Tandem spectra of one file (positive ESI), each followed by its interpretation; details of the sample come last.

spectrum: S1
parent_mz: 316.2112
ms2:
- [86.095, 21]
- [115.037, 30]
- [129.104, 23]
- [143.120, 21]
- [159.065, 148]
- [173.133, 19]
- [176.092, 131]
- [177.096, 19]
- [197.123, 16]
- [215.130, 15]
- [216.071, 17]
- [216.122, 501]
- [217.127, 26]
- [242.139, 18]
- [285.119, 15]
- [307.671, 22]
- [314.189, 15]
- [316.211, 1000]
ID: Likely formula C16H29NO5 ([M+H]+, ion C16H30NO5+). This scan alone may not settle the call. (p = 0.76). It comes off at 1.8 min.
Peaks: 316.211 precursor | 216.122 C10H18NO4+ | 176.092 C7H14NO4+ | 159.065 C7H11O4+
Possible structures for C16H29NO5 [M+H]+ (probability): COC(=O)CCC(=O)OCCN1C(C)(C)CC(O)CC1(C)C, p=0.28 | C=C(CC(=O)OC)OOCCN1C(C)(C)CC(O)CC1(C)C, p=0.15 | something else, p=0.57

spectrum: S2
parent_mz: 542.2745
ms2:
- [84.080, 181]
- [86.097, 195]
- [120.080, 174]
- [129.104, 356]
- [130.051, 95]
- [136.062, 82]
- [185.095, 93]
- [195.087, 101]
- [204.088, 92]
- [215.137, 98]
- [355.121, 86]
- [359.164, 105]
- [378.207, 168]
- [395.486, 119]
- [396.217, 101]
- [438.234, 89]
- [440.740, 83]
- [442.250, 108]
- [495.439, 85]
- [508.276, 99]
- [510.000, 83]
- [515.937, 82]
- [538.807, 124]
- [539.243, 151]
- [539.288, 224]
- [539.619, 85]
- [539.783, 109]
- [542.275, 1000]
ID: Precursor loses C6H10O4 to 396.217. Low-mass fragments fit 120.080 C8H10N+, 86.097 C5H12N+, 84.080 C5H10N+. Often a marker: 120.080 (phenylalanine immonium), 86.097 (leucine or isoleucine immonium), 84.080 (lysine or pipecolate immonium); isomers are possible. It comes off at 1.8 min.

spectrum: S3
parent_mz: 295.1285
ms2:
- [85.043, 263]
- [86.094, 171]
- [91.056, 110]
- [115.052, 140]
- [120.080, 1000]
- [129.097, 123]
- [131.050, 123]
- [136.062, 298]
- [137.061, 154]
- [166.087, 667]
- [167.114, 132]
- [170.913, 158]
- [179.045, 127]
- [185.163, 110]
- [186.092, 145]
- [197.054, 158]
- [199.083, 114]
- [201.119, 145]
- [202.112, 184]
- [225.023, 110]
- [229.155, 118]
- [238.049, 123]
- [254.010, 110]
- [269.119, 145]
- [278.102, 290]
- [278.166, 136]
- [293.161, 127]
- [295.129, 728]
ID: [M+H]+ of C14H18N2O5; best candidate, uncertain: Glutamylphenylalanine, NC(CCC(=O)NC(Cc1ccccc1)C(=O)O)C(=O)O. It comes off at 1.9 min.

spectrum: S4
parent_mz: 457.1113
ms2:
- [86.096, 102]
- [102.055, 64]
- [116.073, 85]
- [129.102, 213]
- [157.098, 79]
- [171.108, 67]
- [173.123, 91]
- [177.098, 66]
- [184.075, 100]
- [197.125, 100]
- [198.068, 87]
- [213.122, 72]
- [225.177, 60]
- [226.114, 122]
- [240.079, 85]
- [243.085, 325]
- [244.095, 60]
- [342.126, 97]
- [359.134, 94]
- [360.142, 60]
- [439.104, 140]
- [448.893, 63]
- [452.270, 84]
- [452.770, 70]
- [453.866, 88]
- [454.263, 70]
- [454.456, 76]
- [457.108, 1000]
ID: [M+H]+ of C17H21N4O9P; best candidate, uncertain: flavin mononucleotide, Cc1cc2nc3c(O)nc(=O)nc-3n(CC(O)C(O)C(O)COP(=O)(O)O)c2cc1C. It comes off at 1.9 min.

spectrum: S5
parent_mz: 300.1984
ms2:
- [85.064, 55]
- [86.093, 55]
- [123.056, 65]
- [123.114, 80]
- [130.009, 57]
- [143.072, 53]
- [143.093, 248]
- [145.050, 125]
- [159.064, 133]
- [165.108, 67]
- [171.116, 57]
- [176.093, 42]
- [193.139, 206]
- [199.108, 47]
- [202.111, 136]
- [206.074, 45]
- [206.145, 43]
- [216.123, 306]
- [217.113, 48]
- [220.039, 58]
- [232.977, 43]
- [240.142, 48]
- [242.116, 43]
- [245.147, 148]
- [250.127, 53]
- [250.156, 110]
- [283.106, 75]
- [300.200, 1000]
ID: No annotation. It comes off at 1.9 min.

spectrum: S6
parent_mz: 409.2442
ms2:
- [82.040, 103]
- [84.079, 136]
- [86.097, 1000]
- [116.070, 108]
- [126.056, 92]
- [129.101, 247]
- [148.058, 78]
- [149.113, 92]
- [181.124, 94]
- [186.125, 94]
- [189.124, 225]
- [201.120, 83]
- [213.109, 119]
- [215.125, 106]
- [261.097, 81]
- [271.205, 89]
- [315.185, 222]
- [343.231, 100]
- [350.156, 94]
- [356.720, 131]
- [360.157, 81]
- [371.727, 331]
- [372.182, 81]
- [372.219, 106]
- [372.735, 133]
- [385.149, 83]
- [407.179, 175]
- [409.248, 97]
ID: Tentative composition C20H33N4O5+. Another ion of the same compound would help confirm this. It comes off at 1.9 min.

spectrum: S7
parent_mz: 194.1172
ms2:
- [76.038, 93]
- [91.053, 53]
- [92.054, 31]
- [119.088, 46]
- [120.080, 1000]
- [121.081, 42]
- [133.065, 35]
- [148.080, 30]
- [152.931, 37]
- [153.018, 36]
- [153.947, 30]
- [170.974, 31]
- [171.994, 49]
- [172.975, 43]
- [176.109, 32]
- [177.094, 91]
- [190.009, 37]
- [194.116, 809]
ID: [M+H]+ of C11H15NO2, probably Ethyl L-phenylalanate, CCOC(=O)C(N)Cc1ccccc1. Class: Carboxylic acids and derivatives. This scan alone may not settle the call. (p = 0.76). It comes off at 2.0 min.
Peaks: 194.116 precursor | 120.080 C8H10N+ phenylalanine immonium | 91.053 C7H7+ benzyl/tropylium
Possible structures for C11H15NO2 [M+H]+ (probability): Ethyl L-phenylalanate, CCOC(=O)C(N)Cc1ccccc1, p=0.76 | something else, p=0.24

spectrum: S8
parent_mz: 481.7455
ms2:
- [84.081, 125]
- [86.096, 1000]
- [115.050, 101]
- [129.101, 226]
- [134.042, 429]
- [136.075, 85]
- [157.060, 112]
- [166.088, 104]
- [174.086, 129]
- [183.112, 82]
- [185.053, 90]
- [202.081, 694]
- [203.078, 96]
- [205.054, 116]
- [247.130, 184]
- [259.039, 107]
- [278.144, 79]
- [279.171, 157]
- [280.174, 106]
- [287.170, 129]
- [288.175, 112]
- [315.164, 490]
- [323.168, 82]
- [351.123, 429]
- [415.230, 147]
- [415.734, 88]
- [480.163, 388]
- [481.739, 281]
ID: Low-mass fragments fit 174.086 C6H12N3O3+, 157.060 C6H9N2O3+, 86.096 C5H12N+, 84.081 C5H10N+. Often a marker: 86.096 (leucine or isoleucine immonium); isomers are possible. It comes off at 2.1 min.

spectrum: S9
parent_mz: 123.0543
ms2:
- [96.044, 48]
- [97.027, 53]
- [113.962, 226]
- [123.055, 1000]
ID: Tentative composition C6H7N2O+. This scan alone may not settle the call. It comes off at 2.1 min.

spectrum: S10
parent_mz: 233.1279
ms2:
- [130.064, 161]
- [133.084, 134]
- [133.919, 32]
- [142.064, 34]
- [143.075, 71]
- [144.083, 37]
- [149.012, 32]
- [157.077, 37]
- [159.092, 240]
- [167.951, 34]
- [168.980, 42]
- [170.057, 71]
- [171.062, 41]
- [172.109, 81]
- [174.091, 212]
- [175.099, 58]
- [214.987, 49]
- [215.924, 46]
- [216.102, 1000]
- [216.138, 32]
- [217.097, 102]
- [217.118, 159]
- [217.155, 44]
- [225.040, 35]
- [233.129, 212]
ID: Tentatively Tryptophan ethyl ester, CCOC(=O)C(N)Cc1c[nH]c2ccccc12 or a related isomer (C13H16N2O2, [M+H]+). This scan alone may not settle the call. (p = 0.52). It comes off at 2.1 min.
Peaks: 233.129 precursor | 217.097 C12H13N2O2+ (CH4 lost) | 216.102 C13H14NO2+ (NH3 lost) | 174.091 C11H12NO+ (C2H5NO lost) | 159.092 C10H11N2+ (C3H6O2 lost) | 130.064 C9H8N+
Possible structures for C13H16N2O2 [M+H]+ (probability): Tryptophan ethyl ester, CCOC(=O)C(N)Cc1c[nH]c2ccccc12, p=0.12 | ethyl 2-amino-3-(1H-indol-4-yl)propanoate, CCOC(=O)C(N)Cc1cccc2[nH]ccc12, p=0.04 | something else, p=0.84

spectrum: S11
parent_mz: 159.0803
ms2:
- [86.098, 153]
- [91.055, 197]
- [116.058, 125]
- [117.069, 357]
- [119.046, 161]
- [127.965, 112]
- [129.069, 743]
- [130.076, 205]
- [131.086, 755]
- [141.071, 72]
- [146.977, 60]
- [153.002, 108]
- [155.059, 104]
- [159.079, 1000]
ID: Precursor loses CO to 131.086, CH2O to 129.069, C2H2O to 117.069. Low-mass fragments fit 141.071 C11H9+, 131.086 C10H11+, 129.069 C10H9+, 117.069 C9H9+. It comes off at 2.2 min.

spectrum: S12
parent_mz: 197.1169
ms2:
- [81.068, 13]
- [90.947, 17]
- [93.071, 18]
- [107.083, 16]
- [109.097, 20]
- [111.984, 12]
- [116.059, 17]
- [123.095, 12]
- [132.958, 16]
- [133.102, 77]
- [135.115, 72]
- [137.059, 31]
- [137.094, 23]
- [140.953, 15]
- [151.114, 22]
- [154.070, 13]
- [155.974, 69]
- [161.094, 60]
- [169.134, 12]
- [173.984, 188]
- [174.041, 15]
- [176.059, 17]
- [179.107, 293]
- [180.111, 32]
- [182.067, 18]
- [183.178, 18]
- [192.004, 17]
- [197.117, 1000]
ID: The ion is C11H17O3+. This scan alone may not settle the call. It comes off at 2.3 min.

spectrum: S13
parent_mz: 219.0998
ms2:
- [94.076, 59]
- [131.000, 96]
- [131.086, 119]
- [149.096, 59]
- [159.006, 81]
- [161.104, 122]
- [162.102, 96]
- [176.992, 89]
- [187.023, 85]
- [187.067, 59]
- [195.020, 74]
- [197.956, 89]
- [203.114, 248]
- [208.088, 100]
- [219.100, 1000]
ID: Tentative composition C11H16NaO3+. This scan alone may not settle the call. It comes off at 2.3 min.

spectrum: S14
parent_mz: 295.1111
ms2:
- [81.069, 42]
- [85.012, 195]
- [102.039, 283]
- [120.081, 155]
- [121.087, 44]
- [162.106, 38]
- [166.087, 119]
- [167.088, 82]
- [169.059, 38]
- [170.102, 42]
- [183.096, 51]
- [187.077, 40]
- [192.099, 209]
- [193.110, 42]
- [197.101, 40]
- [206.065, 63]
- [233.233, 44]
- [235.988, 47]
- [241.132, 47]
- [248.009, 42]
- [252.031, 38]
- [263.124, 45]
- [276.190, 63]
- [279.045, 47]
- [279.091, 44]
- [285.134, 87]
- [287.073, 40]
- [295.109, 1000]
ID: Tentative composition C14H19N2O3S+. This scan alone may not settle the call. It comes off at 2.3 min.

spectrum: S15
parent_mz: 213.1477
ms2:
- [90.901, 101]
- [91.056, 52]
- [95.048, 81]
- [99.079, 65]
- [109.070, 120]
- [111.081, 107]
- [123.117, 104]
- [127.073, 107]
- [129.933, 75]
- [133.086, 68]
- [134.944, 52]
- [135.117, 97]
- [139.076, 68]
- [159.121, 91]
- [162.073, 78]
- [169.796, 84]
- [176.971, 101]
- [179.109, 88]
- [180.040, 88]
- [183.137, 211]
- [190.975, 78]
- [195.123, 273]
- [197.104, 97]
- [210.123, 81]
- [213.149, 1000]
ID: The ion is C12H21O3+. This scan alone may not settle the call. It comes off at 2.4 min.

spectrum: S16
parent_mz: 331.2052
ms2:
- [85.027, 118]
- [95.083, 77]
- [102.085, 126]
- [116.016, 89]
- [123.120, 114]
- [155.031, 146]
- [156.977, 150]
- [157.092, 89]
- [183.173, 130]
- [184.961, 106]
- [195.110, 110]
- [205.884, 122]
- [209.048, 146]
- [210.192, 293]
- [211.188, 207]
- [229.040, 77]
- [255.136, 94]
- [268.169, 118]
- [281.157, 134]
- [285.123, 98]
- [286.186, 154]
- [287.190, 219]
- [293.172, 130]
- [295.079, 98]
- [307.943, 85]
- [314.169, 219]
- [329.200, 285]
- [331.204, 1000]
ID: The ion is C16H31N2O3S+. This scan alone may not settle the call. It comes off at 2.4 min.

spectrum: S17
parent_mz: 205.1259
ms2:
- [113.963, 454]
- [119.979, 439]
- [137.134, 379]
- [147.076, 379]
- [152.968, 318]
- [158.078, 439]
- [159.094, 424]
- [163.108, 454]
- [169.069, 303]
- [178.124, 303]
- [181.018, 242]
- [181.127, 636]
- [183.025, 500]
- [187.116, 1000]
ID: Precursor loses H2O to 187.116. It comes off at 2.5 min.

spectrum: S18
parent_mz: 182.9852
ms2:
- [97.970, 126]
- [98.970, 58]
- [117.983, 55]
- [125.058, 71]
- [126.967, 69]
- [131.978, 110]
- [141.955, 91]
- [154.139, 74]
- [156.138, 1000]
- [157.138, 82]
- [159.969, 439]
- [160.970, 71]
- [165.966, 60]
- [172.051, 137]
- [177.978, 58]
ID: Reads as inorganic or metal-containing ion. This scan alone may not settle the call. (p = 0.78). It comes off at 2.5 min.

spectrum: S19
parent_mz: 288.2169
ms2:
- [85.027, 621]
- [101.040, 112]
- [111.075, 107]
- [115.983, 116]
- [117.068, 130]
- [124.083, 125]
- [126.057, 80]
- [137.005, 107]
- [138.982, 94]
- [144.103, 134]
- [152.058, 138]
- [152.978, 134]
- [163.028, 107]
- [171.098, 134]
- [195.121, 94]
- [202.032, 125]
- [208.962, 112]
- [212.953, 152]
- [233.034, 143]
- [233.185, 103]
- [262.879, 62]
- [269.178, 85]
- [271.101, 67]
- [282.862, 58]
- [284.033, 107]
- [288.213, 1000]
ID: Low-mass fragments fit 144.103 C7H14NO2+, 85.027 C4H5O2+. It comes off at 2.6 min.

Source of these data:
Mass spectrometer: maXis
Study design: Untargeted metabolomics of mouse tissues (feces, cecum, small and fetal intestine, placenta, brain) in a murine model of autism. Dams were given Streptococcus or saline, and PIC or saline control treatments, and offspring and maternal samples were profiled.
Run type: pooled QC
Study: CalTech murine model autism study
